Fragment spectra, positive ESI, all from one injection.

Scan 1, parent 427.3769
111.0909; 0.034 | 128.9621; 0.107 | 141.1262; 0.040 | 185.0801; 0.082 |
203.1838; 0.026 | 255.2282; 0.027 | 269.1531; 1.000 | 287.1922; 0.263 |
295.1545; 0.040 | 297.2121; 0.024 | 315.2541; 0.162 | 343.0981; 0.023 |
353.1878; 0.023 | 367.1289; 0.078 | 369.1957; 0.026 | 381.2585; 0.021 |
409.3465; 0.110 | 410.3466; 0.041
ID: The ion is C26H51O4+. This scan alone may not settle the call. Some main peaks are unassigned, so the spectrum may be mixed. tR 80.4 min.

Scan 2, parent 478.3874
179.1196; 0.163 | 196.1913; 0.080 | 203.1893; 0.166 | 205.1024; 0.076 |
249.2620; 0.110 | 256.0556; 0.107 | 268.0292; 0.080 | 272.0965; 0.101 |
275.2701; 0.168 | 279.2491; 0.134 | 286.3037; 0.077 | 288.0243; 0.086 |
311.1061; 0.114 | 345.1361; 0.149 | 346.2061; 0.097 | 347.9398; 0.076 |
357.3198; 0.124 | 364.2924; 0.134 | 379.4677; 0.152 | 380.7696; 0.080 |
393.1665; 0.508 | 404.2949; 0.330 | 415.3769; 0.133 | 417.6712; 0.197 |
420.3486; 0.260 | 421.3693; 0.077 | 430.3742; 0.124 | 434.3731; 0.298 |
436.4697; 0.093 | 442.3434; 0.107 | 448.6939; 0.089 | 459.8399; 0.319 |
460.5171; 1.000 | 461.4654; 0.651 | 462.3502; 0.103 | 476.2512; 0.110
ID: Tentative composition C29H52NO4+. tR 80.4 min.

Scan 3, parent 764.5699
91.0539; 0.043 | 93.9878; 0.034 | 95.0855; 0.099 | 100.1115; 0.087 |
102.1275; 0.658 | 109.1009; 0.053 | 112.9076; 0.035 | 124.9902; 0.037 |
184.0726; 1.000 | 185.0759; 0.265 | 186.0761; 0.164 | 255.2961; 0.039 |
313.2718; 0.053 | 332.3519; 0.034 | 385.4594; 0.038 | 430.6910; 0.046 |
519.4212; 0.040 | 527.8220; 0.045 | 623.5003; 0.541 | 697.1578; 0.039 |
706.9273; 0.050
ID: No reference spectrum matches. No formula scored well. By mass alone: 109.1009 C8H13+, 102.1275 C6H16N+, 100.1115 C6H14N+, 95.0855 C7H11+. tR 80.5 min.

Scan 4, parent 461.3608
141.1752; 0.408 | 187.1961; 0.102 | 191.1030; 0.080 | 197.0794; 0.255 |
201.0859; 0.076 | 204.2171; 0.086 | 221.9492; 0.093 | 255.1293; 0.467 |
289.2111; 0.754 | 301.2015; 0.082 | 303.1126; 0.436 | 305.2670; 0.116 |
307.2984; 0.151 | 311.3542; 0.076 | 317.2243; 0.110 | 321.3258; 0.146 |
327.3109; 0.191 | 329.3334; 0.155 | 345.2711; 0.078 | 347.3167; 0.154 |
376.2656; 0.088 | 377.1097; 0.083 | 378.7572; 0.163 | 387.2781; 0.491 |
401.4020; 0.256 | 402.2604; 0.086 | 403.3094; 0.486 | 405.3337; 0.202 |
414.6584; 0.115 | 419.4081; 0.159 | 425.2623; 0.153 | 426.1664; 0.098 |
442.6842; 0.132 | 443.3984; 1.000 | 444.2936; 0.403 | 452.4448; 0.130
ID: Tentative composition C29H49O4+. This scan alone may not settle the call. Some main peaks are unassigned, so the spectrum may be mixed. tR 80.5 min.

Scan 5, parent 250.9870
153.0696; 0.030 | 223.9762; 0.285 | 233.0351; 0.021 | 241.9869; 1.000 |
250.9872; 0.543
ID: Likely inorganic or metal-containing ion. tR 80.6 min.

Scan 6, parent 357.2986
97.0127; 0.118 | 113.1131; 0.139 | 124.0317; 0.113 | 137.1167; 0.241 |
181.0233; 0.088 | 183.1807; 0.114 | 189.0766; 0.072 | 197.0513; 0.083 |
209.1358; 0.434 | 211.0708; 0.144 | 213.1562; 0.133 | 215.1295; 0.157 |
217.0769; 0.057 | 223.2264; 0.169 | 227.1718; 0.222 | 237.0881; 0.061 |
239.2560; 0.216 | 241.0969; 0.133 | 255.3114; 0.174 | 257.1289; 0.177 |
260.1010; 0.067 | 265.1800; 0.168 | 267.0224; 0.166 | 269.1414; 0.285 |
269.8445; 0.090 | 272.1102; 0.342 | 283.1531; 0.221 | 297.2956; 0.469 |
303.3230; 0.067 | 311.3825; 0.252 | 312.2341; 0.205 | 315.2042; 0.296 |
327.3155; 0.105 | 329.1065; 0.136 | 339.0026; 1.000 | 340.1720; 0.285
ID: Tentative composition C21H41O4+. This scan alone may not settle the call. Some main peaks are unassigned, so the spectrum may be mixed. tR 80.7 min.

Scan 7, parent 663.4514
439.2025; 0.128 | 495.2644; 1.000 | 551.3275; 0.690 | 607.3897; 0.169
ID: Likely Tris(2,4-di-tert-butylphenyl)phosphate, CC(C)(C)c1ccc(OP(=O)(Oc2ccc(C(C)(C)C)cc2C(C)(C)C)Oc2ccc(C(C)(C)C)cc2C(C)(C)C)c(C(C)(C)C)c1 (C42H63O4P, [M+H]+). tR 80.7 min.
Peaks: 607.3897 C38H56O4P+ (loss of C4H8) | 551.3275 C34H48O4P+ (loss of C8H16) | 495.2644 C30H40O4P+ (loss of C12H24) | 439.2025 C26H32O4P+
Possible structures for C42H63O4P [M+H]+ (probability): 0.80 Tris(2,4-di-tert-butylphenyl)phosphate, CC(C)(C)c1ccc(OP(=O)(Oc2ccc(C(C)(C)C)cc2C(C)(C)C)Oc2ccc(C(C)(C)C)cc2C(C)(C)C)c(C(C)(C)C)c1 | 0.04 tris(3,5-ditert-butylphenyl) phosphate, CC(C)(C)c1cc(OP(=O)(Oc2cc(C(C)(C)C)cc(C(C)(C)C)c2)Oc2cc(C(C)(C)C)cc(C(C)(C)C)c2)cc(C(C)(C)C)c1 | 0.16 other

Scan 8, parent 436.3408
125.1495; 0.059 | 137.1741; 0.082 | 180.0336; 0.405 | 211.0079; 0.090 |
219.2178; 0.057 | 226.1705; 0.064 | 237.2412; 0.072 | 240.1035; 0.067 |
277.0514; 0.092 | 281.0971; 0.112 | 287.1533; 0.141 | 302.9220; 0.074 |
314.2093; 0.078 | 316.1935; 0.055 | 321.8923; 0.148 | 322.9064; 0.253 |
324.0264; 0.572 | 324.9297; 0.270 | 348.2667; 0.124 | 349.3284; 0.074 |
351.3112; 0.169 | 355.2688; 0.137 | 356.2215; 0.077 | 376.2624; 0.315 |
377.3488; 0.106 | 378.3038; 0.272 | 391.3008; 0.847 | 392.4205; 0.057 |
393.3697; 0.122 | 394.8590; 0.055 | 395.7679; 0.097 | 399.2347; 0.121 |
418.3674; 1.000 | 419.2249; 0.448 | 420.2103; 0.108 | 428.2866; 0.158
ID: Tentative composition C26H46NO4+. Some main peaks are unassigned, so the spectrum may be mixed. tR 80.8 min.

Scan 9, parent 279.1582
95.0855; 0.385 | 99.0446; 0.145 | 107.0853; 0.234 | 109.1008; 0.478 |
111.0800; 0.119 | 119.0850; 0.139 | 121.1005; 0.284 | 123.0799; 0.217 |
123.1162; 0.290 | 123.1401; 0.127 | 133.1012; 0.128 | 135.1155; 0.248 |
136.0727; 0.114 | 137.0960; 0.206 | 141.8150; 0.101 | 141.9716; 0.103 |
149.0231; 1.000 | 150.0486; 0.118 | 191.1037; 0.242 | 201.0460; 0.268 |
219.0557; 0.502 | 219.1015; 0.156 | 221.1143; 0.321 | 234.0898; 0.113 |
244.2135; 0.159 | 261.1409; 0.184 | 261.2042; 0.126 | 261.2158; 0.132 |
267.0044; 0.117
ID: Likely formula C16H22O4 ([M+H]+, ion C16H23O4+). tR 80.8 min.
Peaks: 219.1015 C13H15O3+ (loss of C3H8O) | 149.0231 C8H5O3+ (loss of C8H18O) | 137.0960 C9H13O+ (loss of C7H10O3) | 133.1012 C10H13+ (loss of C6H10O4) | 123.1162 C9H15+ (loss of C7H8O4) | 123.0799 C8H11O+ (loss of C8H12O3) | 121.1005 C9H13+ (loss of C7H10O4) | 119.0850 C9H11+ (loss of C7H12O4) | 111.0800 C7H11O+ (loss of C9H12O3) | 109.1008 C8H13+ (loss of C8H10O4) | 107.0853 C8H11+ (loss of C8H12O4) | 99.0446 C5H7O2+ (loss of C11H16O2) | 95.0855 C7H11+ (loss of C9H12O4)
Possible structures for C16H22O4 [M+H]+ (probability): 0.30 Dibutyl phthalate, CCCCOC(=O)c1ccccc1C(=O)OCCCC | 0.07 Diisobutyl phthalate, CC(C)COC(=O)c1ccccc1C(=O)OCC(C)C | 0.63 other

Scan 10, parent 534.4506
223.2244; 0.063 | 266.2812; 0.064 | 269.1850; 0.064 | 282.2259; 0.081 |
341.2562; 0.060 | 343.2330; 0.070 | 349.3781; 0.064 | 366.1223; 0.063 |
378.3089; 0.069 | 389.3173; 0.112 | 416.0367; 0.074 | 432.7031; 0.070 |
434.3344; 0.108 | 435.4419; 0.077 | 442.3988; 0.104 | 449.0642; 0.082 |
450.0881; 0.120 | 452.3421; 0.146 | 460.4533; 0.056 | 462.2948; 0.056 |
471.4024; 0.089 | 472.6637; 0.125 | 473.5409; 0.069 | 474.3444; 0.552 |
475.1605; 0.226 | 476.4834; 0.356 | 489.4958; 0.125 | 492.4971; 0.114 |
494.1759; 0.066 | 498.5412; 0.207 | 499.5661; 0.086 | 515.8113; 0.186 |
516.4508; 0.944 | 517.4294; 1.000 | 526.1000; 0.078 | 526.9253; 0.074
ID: Tentative composition C33H60NO4+. This scan alone may not settle the call. tR 80.9 min.

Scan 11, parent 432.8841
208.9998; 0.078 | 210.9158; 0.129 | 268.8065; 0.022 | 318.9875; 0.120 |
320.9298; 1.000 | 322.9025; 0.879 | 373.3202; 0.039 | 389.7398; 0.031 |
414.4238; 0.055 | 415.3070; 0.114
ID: Likely inorganic or metal-containing ion. tR 80.9 min.

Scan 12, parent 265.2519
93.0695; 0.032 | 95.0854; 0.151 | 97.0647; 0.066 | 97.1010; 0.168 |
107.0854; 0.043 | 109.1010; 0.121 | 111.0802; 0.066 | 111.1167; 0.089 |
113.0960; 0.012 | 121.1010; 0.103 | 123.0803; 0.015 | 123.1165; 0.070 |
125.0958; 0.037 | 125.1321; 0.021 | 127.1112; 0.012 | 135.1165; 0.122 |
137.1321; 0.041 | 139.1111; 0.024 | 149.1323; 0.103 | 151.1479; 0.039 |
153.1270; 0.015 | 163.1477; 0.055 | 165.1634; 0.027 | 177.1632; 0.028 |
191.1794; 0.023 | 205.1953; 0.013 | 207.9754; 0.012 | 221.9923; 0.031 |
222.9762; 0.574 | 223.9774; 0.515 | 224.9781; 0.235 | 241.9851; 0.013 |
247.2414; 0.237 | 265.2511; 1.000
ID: The ion is C18H33O+. tR 80.9 min.

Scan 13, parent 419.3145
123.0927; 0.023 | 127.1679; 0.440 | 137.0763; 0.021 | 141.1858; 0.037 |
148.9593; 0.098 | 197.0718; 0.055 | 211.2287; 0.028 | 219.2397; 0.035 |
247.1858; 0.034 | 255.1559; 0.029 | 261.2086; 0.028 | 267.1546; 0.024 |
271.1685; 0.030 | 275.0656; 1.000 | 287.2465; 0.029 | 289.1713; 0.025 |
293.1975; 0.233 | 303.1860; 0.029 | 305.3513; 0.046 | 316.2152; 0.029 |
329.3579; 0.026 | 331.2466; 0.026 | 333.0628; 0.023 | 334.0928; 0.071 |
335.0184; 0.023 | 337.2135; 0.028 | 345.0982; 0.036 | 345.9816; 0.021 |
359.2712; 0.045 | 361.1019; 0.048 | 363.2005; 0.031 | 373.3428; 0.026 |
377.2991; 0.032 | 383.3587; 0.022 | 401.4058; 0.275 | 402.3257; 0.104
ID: Tentative composition C26H43O4+. This scan alone may not settle the call. Some main peaks are unassigned, so the spectrum may be mixed. tR 81.0 min.

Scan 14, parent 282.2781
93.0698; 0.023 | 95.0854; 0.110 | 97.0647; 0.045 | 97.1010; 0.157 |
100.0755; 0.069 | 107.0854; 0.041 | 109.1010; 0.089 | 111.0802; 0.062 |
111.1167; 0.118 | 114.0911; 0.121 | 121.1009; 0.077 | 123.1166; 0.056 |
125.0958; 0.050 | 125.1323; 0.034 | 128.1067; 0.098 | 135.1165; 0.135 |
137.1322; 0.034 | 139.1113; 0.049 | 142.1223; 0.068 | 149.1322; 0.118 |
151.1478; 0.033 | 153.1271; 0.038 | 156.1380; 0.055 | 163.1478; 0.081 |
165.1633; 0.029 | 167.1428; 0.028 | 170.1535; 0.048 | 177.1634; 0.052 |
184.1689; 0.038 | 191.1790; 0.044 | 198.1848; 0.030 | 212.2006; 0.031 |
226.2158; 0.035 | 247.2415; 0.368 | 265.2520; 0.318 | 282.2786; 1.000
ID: A weak lead: FA 18:1 amide, C18H35NO, [M+H]+. tR 81.0 min.
Peaks: 282.2786 C18H36NO+ (precursor) | 265.2520 C18H33O+ (loss of NH3) | 247.2415 C18H31+ (loss of H2O + NH3) | 226.2158 C14H28NO+ (loss of C4H8) | 212.2006 C13H26NO+ (loss of C5H10) | 198.1848 C12H24NO+ (loss of C6H12) | 184.1689 C11H22NO+ (loss of C7H14) | 170.1535 C10H20NO+ (loss of C8H16) | 167.1428 C11H19O+ (loss of C7H17N) | 165.1633 C12H21+ (loss of C6H15NO) | 156.1380 C9H18NO+ (loss of C9H18) | 153.1271 C10H17O+ (loss of C8H19N) | 151.1478 C11H19+ (loss of C7H17NO) | 149.1322 C11H17+ (loss of C7H19NO) | 142.1223 C8H16NO+ (loss of C10H20) | 139.1113 C9H15O+ (loss of C9H21N) | 137.1322 C10H17+ (loss of C8H19NO) | 135.1165 C10H15+ (loss of C8H21NO) | 128.1067 C7H14NO+ (loss of C11H22) | 125.1323 C9H17+ (loss of C9H19NO) | 125.0958 C8H13O+ (loss of C10H23N) | 123.1166 C9H15+ (loss of C9H21NO) | 121.1009 C9H13+ (loss of C9H23NO) | 114.0911 C6H12NO+ (loss of C12H24) | 111.1167 C8H15+ (loss of C10H21NO) | 111.0802 C7H11O+ (loss of C11H25N) | 109.1010 C8H13+ (loss of C10H23NO) | 107.0854 C8H11+ (loss of C10H25NO) | 100.0755 C5H10NO+ (loss of C13H26) | 97.1010 C7H13+ (loss of C11H23NO) | 97.0647 C6H9O+ (loss of C12H27N) | 95.0854 C7H11+ (loss of C11H25NO) | 93.0698 C7H9+ (loss of C11H27NO)

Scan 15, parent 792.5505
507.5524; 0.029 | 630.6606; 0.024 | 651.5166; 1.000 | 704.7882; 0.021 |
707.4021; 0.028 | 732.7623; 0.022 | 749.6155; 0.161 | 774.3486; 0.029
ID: Tentative composition C45H79NO8P+. tR 81.0 min.

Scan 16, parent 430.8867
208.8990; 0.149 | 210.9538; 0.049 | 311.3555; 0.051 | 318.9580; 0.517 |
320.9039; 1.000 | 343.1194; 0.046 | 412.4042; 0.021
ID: Likely inorganic or metal-containing ion. This scan alone may not settle the call. tR 81.1 min.

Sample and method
Organism: Mus musculus
Acquired on: LTQ Orbitrap Velos
Run details: time: 6 days; treatment: West Nile virus E218A mutant; method: LC-MS/MS lipidomics, positive mode, C18 150 mm; extract: MPLEx chloroform/methanol, lipid phase; strain: C57BL/6J; material: brain cortex
Project: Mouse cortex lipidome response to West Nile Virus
